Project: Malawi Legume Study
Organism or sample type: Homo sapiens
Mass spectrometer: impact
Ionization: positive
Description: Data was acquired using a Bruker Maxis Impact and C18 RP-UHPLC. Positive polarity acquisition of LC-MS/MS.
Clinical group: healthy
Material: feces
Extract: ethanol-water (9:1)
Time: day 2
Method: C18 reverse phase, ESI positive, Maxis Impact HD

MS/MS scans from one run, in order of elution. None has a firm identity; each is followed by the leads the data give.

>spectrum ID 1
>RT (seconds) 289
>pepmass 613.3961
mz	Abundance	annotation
383.3309	100	C27H43O+
384.3359	49
365.3221	24
511.2057	17
577.3765	11
401.3474	11
141.0168	9
595.3757	9
366.3297	8
177.0397	8	C6H9O6+
559.3748	7
133.1021	6
401.3081	5
255.2111	5	C19H27+
283.2395	5
413.2319	5
201.1649	5
87.0430	4	C4H7O2+
107.0827	4
493.1903	4
381.3192	4
145.1003	4	C11H13+
163.1448	4
385.3342	4
159.1157	4
272.9907	4
89.0422	3
215.1808	3
476.3384	3
135.1173	3
402.3363	3
419.3470	3
541.3827	3
203.1739	3
254.1423	3
301.2580	3
//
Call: C33H57O10+; most likely C33H56O10 as [M+H]+. No structure assigned. A better scan would help confirm this.
Candidates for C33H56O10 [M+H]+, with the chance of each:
  0.18 cholestane-3,7,12,25-tetrol-3-glucuronide, CC(CCCC(C)(C)O)C1CCC2C3C(O)CC4CC(OC5OC(C(=O)O)C(O)C(O)C5O)CCC4(C)C3CC(O)C12C
  0.82 something else

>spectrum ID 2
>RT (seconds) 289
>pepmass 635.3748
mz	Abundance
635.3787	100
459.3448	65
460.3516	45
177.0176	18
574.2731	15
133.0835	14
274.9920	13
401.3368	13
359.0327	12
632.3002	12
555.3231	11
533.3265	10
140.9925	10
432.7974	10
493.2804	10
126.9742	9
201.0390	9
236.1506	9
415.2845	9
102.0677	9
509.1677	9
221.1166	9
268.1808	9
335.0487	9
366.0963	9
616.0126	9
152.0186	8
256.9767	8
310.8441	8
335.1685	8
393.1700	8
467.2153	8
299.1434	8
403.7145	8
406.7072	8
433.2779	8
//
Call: Ion formula probably C33H56NaO10+. A better scan would help confirm this.

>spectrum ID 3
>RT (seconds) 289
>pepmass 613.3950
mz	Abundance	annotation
383.3309	100	C27H43O+
384.3333	35
365.3199	19
577.3806	14
401.3382	13	C27H45O2+
559.3611	11	C33H51O7+ (3 H2O lost)
141.0181	10	C6H5O4+
366.3254	7
402.3466	6
201.1648	6
255.2122	5
159.0307	5
161.1347	5
127.1105	5	C8H15O+
385.3397	5
578.3768	5
241.1952	4
215.1820	3
595.3766	3
541.3487	3
355.3330	3
175.1490	3
177.0370	3
203.1769	3
133.0993	3
147.1168	3
511.2111	3
560.3699	3
163.1471	3
187.1476	2
413.2318	2
273.2213	2
419.3503	2
121.1015	2
367.3299	2
149.1321	2
//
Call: Tentatively cholestane-3,7,12,25-tetrol-3-glucuronide, CC(CCCC(C)(C)O)C1CCC2C3C(O)CC4CC(OC5OC(C(=O)O)C(O)C(O)C5O)CCC4(C)C3CC(O)C12C or a related isomer (C33H56O10, [M+H]+). Likely class: Steroids and steroid derivatives.
Candidates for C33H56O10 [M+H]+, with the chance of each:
  0.20 cholestane-3,7,12,25-tetrol-3-glucuronide, CC(CCCC(C)(C)O)C1CCC2C3C(O)CC4CC(OC5OC(C(=O)O)C(O)C(O)C5O)CCC4(C)C3CC(O)C12C
  0.80 something else

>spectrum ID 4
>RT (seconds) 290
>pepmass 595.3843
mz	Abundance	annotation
383.3299	100	C27H43O+
303.1719	75	C22H23O+
180.1015	57
365.3179	42	C27H41+
401.3400	31	C27H45O2+ (C6H10O7 lost)
384.3359	21
593.3331	14
344.1693	14
468.2490	13
304.1772	13
399.3234	12	C27H43O2+ (C6H12O7 lost)
541.3679	12
255.2108	12	C19H27+
215.1794	11	C16H23+
127.1114	11	C8H15O+
145.1019	11
182.1111	10
592.3139	10
241.1996	9
383.2814	9
385.3397	9
201.1642	7	C15H21+
175.1512	7
141.0179	7	C6H5O4+
163.1449	7
133.0989	7
577.3655	7
243.2171	6
273.2185	6
559.3669	6
257.2237	6
356.3478	6
276.1516	6
402.3436	6
417.3549	5	C24H49O5+ (C9H6O4 lost)
181.1055	5
//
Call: Ion formula probably C33H55O9+.
Candidates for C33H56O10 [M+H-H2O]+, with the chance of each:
  0.14 cholestane-3,7,12,25-tetrol-3-glucuronide, CC(CCCC(C)(C)O)C1CCC2C3C(O)CC4CC(OC5OC(C(=O)O)C(O)C(O)C5O)CCC4(C)C3CC(O)C12C
  0.86 something else

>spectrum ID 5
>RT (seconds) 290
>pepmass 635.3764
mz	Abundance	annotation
635.3788	100	C33H56NaO10+ (precursor)
459.3463	57
460.3538	17
146.0972	6
461.3475	6	C25H49O7+ (C8H7NaO3 lost)
144.0815	4
501.3497	4
199.0177	4
141.0055	4
617.3716	3
591.9021	3
163.1508	3
165.0831	3
290.2646	3
459.2604	3	C23H39O9+ (C10H17NaO lost)
133.0850	3	C6H13O3+
475.2854	3	C22H44NaO9+ (C11H12O lost)
190.0926	3
274.9791	3
124.9920	3
256.9832	3
232.9756	2
285.2280	2
125.0266	2
162.1362	2
199.1244	2
559.5993	2
156.0613	2
233.0000	2
256.2086	2
324.1826	2
526.3386	2
478.3718	2
535.8318	2
589.1871	2
632.3215	2
//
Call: C33H56NaO10+; most likely C33H56O10 as [M+Na]+. No structure assigned. Likely class: Steroids and steroid derivatives.

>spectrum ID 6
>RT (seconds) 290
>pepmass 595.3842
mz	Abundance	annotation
383.3300	100	C27H43O+
303.1718	50	C22H23O+
180.1015	43
384.3360	31
401.3401	21	C27H45O2+ (C6H10O7 lost)
577.3726	18	C33H53O8+ (H2O lost)
304.1679	14	C18H24O4+•
365.3216	12	C27H41+
344.1727	12
164.0736	9
468.2360	8
355.3420	8
541.3397	8
559.3613	8	C33H51O7+ (2 H2O lost)
593.3248	7
124.0751	7
366.3222	7
102.0661	7
159.0305	6
343.1686	6
542.3585	6
560.3574	6
177.0375	5
283.2372	5
119.0845	5	C9H11+
188.0999	4
135.1130	4
175.1325	4	C9H19O3+
273.2210	4	C19H29O+
468.2764	4
133.0823	4
159.0954	4
592.3838	4
203.1819	4
592.3196	4
189.1639	4
//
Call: Composition C33H55O9+; not identified further. A better scan would help confirm this.

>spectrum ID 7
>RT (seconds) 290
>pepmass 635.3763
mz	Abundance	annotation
635.3745	100	C33H56NaO10+ (precursor)
459.3470	49	C29H47O4+ (C4H9NaO6 lost)
460.3449	21
232.9777	7
199.0190	7
149.0986	6
383.3359	6
335.1398	5
274.9952	5
165.0895	5
217.0283	5
237.8756	4
299.1433	4	C22H19O+
231.9791	4
256.9752	4
277.9707	4
493.0709	4
238.9690	4
281.2146	4
595.2186	4
89.0600	3	C4H9O2+
459.2219	3
461.3499	3
461.6943	3
561.0289	3
618.1794	3
210.1509	3
590.2320	3
444.3798	3
529.1577	3
617.9814	3
132.0770	3
158.8853	3
238.1054	3
366.6823	3
546.1760	3
//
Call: C33H56NaO10+; most likely C33H56O10 as [M+Na]+. No structure assigned. A better scan would help confirm this.

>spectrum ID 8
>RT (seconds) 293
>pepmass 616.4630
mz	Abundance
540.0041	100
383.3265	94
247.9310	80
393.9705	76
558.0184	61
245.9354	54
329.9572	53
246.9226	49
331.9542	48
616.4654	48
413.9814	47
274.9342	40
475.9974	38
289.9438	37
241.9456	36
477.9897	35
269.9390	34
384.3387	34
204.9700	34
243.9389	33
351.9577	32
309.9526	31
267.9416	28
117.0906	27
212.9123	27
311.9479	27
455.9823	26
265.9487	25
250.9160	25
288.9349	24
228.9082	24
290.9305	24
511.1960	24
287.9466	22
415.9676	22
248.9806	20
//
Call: Ion formula probably C30H66NO11+. A better scan would help confirm this. Some main peaks are unassigned, so the spectrum may be mixed.

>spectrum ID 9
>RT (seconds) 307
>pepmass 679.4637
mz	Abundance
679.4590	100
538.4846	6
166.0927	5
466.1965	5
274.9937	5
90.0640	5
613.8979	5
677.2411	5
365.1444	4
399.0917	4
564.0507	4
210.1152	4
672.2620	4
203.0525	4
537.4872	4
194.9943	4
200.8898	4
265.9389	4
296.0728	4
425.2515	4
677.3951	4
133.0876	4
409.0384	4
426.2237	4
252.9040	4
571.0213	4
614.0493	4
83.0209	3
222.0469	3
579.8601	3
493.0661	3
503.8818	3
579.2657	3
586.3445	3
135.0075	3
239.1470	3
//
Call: Ion formula probably C33H68NaO12+. Another ion of the same compound would help confirm this.

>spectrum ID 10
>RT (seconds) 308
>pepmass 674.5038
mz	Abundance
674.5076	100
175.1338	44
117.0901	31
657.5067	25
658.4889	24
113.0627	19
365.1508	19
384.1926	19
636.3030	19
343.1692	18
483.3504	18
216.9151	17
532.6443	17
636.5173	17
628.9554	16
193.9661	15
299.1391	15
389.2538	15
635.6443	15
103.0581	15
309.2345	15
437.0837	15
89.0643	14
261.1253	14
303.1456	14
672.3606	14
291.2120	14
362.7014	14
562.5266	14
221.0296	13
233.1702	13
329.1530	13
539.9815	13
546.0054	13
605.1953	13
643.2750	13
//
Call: Ion formula probably C33H72NO12+. A better scan would help confirm this.

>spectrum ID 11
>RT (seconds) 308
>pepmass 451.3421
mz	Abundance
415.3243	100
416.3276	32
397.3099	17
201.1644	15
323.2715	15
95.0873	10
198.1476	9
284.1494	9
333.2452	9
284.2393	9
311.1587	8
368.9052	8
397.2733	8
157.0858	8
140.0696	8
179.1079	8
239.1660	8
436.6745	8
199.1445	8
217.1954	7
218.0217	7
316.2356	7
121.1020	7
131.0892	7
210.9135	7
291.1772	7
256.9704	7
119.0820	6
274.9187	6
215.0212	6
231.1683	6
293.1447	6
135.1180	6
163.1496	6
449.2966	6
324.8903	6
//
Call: Ion formula probably C27H47O5+.

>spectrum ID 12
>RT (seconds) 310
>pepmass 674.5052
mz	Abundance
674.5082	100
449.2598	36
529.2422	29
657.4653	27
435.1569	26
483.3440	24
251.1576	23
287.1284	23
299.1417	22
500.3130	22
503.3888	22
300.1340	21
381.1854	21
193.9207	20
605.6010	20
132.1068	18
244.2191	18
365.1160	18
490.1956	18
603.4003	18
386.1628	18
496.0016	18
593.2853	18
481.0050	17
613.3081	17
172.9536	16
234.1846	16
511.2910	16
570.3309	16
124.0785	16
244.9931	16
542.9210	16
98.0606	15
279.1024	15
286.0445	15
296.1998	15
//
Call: Ion formula probably C33H72NO12+. A better scan would help confirm this.

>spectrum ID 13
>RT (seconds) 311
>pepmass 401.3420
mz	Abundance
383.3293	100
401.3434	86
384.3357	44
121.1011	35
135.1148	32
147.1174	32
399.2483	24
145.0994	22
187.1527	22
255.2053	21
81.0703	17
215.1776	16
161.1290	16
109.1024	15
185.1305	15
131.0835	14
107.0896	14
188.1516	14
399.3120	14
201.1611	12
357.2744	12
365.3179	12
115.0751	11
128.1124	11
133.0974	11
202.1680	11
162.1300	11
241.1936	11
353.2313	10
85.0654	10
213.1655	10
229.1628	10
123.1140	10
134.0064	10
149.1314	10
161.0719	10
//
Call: Composition C27H45O2+; not identified further.

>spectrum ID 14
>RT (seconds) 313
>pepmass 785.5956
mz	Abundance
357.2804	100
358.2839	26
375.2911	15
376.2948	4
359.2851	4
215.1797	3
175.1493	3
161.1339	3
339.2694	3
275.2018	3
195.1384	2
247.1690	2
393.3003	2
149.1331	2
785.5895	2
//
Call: Composition C48H81O8+; not identified further. A better scan would help confirm this.

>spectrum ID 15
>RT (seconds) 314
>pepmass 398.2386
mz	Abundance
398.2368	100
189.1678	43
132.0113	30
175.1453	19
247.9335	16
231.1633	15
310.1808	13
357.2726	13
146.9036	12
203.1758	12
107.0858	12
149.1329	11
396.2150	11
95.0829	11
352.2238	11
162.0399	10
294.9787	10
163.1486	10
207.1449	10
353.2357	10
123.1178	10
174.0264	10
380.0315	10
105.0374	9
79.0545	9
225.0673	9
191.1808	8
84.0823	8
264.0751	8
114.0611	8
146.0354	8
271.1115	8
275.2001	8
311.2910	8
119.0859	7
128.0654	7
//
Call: By mass alone: 163.1486 C12H19+, 149.1329 C11H17+, 119.0859 C9H11+, 107.0858 C8H11+, 79.0545 C6H7+.

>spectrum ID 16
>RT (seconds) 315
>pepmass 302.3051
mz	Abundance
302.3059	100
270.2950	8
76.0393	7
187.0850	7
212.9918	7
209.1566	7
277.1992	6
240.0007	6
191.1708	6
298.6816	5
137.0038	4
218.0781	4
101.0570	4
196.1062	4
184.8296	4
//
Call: Ion formula probably C18H40NO2+.
